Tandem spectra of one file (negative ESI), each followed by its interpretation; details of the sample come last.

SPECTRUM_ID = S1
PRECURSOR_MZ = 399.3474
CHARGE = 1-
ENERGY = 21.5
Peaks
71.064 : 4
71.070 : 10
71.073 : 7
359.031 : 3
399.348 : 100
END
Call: Tentative composition C24H47O4-. This scan alone may not settle the call. RT 8.1 min.

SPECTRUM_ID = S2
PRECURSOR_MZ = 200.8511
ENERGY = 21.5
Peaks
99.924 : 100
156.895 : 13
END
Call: Likely inorganic or metal-containing ion. This scan alone may not settle the call. Confidence 0.78. The spectrum may be mixed. RT 8.1 min.

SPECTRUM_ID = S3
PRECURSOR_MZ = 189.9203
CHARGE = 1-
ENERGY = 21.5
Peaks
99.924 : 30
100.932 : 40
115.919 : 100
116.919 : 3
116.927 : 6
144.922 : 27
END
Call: Likely inorganic or metal-containing ion. Confidence 0.80. RT 8.1 min.

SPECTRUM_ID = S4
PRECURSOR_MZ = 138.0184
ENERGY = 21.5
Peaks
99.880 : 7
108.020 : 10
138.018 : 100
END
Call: Likely inorganic or metal-containing ion. This scan alone may not settle the call. Confidence 0.78. RT 8.1 min.

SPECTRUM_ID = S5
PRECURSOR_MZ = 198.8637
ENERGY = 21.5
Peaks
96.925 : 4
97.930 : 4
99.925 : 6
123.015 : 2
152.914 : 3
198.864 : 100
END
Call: Likely inorganic or metal-containing ion. Confidence 0.80. RT 8.1 min.

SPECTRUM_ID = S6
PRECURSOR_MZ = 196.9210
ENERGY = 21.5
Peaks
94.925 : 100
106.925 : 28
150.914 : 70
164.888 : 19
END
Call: Likely inorganic or metal-containing ion. This scan alone may not settle the call. Confidence 0.78. RT 8.1 min.

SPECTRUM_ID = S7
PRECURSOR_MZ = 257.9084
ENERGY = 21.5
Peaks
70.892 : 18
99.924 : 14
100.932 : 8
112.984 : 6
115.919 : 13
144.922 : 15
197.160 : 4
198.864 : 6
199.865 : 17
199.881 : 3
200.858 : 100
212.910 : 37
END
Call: Likely inorganic or metal-containing ion. Confidence 0.80. RT 8.1 min.

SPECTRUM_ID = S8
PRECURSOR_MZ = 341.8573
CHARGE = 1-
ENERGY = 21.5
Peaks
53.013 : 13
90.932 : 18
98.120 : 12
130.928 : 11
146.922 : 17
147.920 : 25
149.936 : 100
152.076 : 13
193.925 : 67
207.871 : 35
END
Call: Likely inorganic or metal-containing ion. Confidence 0.80. RT 8.1 min.

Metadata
Organism or sample type: Solanum lycopersicum
Instrument: Thermo Q Exactive Plus Orbitrap
Study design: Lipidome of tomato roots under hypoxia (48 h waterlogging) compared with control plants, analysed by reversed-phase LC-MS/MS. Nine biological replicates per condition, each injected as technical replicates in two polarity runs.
This injection: material: roots; strain: Moneymaker; treatment: control (no waterlogging); extract: isopropanol/chloroform/methanol lipid extraction; method: C30 reversed phase, negative mode
Dataset: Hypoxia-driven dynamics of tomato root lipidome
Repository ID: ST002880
